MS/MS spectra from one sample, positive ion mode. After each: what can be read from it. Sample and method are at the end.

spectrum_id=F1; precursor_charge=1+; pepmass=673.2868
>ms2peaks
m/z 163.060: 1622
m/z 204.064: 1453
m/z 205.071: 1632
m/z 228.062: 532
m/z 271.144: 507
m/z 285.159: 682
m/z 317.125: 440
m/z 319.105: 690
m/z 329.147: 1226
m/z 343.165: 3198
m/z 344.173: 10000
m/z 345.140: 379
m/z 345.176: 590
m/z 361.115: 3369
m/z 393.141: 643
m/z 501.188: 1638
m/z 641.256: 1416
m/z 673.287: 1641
Tentative composition C34H42N4NaO9+. This scan alone may not settle the call. Retention time: 204 s.
Peak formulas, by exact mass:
163.060 = C6H11O5+
204.064 = C9H11NNaO3+
205.071 = C8H13O6+
271.144 = C16H19N2O2+
285.159 = C17H21N2O2+
343.165 = C19H23N2O4+
344.173 = C20H23N3NaO+
641.256 = C33H38N4NaO8+
673.287 = C34H42N4NaO9+ precursor

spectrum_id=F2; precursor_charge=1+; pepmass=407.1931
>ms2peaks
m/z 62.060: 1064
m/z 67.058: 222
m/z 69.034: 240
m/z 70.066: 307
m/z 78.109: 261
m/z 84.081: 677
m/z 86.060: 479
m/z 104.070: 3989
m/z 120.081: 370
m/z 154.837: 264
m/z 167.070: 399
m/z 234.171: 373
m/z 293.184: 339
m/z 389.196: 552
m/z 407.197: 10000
Fragments with one fitting formula: 120.081 C8H10N+, 104.070 C4H10NO2+, 86.060 C4H8NO+, 84.081 C5H10N+, 70.066 C4H8N+, 69.034 C4H5O+, 62.060 C2H8NO+. Often a marker: 84.081 (lysine or pipecolate immonium); isomers are possible. Retention time: 204 s.

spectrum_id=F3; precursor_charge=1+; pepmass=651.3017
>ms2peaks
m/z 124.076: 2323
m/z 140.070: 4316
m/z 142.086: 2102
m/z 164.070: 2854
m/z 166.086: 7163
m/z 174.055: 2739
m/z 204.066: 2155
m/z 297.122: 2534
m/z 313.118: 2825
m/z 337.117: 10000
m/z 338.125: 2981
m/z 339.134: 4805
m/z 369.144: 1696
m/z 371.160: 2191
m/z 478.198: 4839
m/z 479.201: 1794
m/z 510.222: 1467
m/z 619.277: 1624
Ion C34H43N4O9+, likely [M+H]+ of C34H42N4O9; structure open. Retention time: 205 s.
Peak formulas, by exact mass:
124.076 = C7H10NO+
140.070 = C7H10NO2+
142.086 = C7H12NO2+
164.070 = C9H10NO2+
166.086 = C9H12NO2+
174.055 = C10H8NO2+
204.066 = C11H10NO3+
297.122 = C17H17N2O3+
313.118 = C17H17N2O4+
337.117 = C19H17N2O4+
338.125 = C19H18N2O4+•
339.134 = C19H19N2O4+
369.144 = C20H21N2O5+
371.160 = C20H23N2O5+
510.222 = C27H32N3O7+
619.277 = C33H39N4O8+

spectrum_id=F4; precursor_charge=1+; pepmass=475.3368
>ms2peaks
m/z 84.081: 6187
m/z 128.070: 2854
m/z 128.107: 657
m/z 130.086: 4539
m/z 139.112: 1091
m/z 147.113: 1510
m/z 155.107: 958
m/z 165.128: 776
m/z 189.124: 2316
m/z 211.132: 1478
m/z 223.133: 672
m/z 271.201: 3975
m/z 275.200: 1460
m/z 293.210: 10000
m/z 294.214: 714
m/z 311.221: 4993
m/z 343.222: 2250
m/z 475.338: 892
Tentative composition C24H47N2O7+. Retention time: 205 s.
Peak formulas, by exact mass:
84.081 = C5H10N+
128.070 = C6H10NO2+
128.107 = C7H14NO+
130.086 = C6H12NO2+
139.112 = C9H15O+
147.113 = C6H15N2O2+
155.107 = C9H15O2+
165.128 = C11H17O+
189.124 = C8H17N2O3+
211.132 = C12H19O3+
223.133 = C13H19O3+
271.201 = C14H27N2O3+
311.221 = C18H31O4+
343.222 = C17H31N2O5+
475.338 = C24H47N2O7+ precursor

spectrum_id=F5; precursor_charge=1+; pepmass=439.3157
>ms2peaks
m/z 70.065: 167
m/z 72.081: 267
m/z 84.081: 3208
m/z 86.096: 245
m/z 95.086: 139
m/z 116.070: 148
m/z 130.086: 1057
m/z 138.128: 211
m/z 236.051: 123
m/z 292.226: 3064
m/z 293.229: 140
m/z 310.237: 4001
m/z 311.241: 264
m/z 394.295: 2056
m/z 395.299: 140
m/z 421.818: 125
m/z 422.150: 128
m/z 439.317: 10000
Tentative composition C24H43N2O5+. This scan alone may not settle the call. Retention time: 205 s.
Peak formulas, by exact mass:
70.065 = C4H8N+
72.081 = C4H10N+
84.081 = C5H10N+
86.096 = C5H12N+
130.086 = C6H12NO2+
138.128 = C9H16N+
292.226 = C18H30NO2+
310.237 = C18H32NO3+
394.295 = C23H40NO4+
439.317 = C24H43N2O5+ precursor

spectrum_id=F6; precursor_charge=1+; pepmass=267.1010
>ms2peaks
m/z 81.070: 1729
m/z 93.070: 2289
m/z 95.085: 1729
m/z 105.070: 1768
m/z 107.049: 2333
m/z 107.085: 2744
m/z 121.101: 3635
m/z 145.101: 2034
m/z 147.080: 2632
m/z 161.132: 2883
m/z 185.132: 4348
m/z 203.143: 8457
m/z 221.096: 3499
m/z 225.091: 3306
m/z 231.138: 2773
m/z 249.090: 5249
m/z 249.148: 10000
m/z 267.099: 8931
Losses from the precursor: H2O to 249.090, C2H2O to 225.091, CH2O2 to 221.096. Fragments with one fitting formula: 145.101 C11H13+, 121.101 C9H13+, 107.049 C7H7O+, 105.070 C8H9+, 95.085 C7H11+, 93.070 C7H9+, 81.070 C6H9+. Retention time: 205 s.

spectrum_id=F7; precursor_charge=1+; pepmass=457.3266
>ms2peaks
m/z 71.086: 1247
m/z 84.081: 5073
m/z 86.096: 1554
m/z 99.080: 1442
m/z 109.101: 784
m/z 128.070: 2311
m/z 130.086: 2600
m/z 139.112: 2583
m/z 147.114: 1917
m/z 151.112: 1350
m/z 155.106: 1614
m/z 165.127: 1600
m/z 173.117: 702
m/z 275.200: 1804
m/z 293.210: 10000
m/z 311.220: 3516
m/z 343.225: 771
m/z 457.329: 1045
Tentative composition C24H45N2O6+. This ion alone may not settle the call. Retention time: 206 s.
Peak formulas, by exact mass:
71.086 = C5H11+
84.081 = C5H10N+
86.096 = C5H12N+
99.080 = C6H11O+
109.101 = C8H13+
128.070 = C6H10NO2+
130.086 = C6H12NO2+
139.112 = C9H15O+
147.114 = C6H15N2O2+
151.112 = C10H15O+
155.106 = C9H15O2+
165.127 = C11H17O+
173.117 = C9H17O3+
293.210 = C18H29O3+
343.225 = C22H31O3+
457.329 = C24H45N2O6+ precursor

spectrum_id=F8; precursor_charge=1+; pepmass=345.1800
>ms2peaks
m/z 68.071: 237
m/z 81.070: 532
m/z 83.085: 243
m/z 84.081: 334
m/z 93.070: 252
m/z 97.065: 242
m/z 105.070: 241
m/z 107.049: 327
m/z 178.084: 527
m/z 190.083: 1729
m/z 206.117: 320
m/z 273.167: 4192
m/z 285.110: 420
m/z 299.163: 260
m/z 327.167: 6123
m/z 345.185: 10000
Fragments with one fitting formula: 107.049 C7H7O+, 84.081 C5H10N+, 81.070 C6H9+. Retention time: 206 s.

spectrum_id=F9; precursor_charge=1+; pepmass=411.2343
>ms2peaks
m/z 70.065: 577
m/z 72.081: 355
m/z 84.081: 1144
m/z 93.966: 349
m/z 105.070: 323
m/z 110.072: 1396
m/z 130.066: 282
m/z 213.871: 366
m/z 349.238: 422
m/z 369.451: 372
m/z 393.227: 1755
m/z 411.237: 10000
Fragments with one fitting formula: 105.070 C8H9+, 84.081 C5H10N+, 72.081 C4H10N+, 70.065 C4H8N+. Often a marker: 84.081 (lysine or pipecolate immonium), 70.065 (proline immonium); isomers are possible. Retention time: 207 s.

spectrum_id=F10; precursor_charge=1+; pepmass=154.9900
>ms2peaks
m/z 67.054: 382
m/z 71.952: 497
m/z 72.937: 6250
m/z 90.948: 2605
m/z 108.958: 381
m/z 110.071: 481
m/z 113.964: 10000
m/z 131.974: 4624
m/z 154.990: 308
Likely inorganic or metal-containing ion. Retention time: 207 s.

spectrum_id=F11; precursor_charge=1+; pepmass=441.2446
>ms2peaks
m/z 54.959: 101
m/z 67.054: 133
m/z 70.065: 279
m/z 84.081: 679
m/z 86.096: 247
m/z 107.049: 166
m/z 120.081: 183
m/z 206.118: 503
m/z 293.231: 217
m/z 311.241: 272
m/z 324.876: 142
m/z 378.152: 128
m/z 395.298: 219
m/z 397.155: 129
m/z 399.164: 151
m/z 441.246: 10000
Fragments with one fitting formula: 120.081 C8H10N+, 107.049 C7H7O+, 86.096 C5H12N+, 84.081 C5H10N+, 70.065 C4H8N+, 67.054 C5H7+. Often a marker: 120.081 (phenylalanine immonium), 86.096 (leucine or isoleucine immonium), 84.081 (lysine or pipecolate immonium); isomers are possible. Retention time: 207 s.

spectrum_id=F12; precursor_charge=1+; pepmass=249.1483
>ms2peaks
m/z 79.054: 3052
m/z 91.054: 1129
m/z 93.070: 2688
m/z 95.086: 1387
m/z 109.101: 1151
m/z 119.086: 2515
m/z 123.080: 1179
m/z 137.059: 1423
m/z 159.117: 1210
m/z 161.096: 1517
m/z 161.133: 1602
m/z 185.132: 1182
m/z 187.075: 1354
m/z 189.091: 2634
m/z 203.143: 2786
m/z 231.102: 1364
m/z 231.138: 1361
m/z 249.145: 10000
Losses from the precursor: H2O to 231.138, CH2O2 to 203.143, CH2O2 + H2O to 185.132. Fragments with one fitting formula: 161.133 C12H17+, 159.117 C12H15+, 123.080 C8H11O+, 119.086 C9H11+, 109.101 C8H13+, 95.086 C7H11+, 93.070 C7H9+, 91.054 C7H7+, 79.054 C6H7+. Often a marker: 91.054 (benzyl or tropylium); isomers are possible. Retention time: 208 s.

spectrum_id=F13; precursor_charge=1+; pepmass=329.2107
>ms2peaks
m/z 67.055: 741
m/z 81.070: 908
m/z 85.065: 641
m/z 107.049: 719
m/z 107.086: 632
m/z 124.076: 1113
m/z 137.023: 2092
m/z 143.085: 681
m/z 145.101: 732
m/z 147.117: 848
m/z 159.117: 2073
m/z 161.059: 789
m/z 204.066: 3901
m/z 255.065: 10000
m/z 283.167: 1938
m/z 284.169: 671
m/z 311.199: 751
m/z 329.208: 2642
Tentative composition C21H29O3+. This scan alone may not settle the call. Some main peaks are unassigned, so the spectrum may be mixed. Retention time: 209 s.

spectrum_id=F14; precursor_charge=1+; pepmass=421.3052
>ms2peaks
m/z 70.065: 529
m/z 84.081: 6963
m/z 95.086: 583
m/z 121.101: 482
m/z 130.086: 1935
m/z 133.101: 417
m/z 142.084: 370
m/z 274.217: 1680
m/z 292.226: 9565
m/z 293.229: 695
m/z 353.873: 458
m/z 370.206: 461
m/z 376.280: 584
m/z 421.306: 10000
Tentative composition C24H41N2O4+. Retention time: 209 s.
Peak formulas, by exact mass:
70.065 = C4H8N+
84.081 = C5H10N+
95.086 = C7H11+
121.101 = C9H13+
130.086 = C6H12NO2+
133.101 = C10H13+
274.217 = C18H28NO+
292.226 = C18H30NO2+
421.306 = C24H41N2O4+ precursor

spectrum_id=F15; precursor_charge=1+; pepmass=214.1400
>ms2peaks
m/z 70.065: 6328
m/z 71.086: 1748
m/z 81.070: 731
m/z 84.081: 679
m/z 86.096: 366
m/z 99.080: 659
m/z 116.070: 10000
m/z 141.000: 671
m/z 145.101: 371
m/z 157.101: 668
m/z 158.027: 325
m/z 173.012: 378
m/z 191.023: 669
Fragments with one fitting formula: 71.086 C5H11+. Retention time: 210 s.

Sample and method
Species: Mus musculus
Mass spectrometer: Q Exactive
Study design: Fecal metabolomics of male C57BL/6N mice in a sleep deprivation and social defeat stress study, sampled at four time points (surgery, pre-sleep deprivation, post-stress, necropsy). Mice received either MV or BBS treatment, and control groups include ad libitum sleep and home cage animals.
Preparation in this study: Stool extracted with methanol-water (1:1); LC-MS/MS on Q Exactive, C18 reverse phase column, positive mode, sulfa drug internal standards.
Strain: C57BL/6N
Material: stool
Extract: methanol-water (1:1)
Sleep: ad libitum
Time: surgery
Method: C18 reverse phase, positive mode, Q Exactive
Treatment: MV
Latitude and longitude as deposited: 42.06 N, 87.67 W
Title: ONR Primary - Stool
Repository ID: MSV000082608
